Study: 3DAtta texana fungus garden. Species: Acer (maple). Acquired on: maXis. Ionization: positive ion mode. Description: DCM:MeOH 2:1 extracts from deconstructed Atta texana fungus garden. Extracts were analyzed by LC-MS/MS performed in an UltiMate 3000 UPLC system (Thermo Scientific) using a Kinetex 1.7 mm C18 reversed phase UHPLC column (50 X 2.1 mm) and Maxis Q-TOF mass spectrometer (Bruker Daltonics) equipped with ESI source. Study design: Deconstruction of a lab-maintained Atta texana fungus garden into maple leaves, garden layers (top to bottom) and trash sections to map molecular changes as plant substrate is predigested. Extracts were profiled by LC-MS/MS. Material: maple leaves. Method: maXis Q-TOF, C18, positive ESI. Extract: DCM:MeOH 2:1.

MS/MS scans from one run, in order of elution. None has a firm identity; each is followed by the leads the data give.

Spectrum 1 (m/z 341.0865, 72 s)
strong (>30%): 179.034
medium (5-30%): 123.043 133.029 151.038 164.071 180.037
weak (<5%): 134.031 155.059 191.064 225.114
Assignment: Mass differences fit C6H10O5 to 179.034. No formula scored well. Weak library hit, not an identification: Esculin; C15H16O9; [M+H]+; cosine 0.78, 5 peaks.

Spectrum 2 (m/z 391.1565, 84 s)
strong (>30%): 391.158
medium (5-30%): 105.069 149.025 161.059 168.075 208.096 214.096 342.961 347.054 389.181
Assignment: Low-mass fragments fit 105.069 C8H9+. No formula scored well. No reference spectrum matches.

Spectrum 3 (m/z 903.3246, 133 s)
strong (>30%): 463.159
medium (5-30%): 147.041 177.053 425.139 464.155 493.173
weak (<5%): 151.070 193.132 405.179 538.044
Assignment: Best ion formula, uncertain: C42H56NaO20+. Another ion of the same compound would help confirm this.
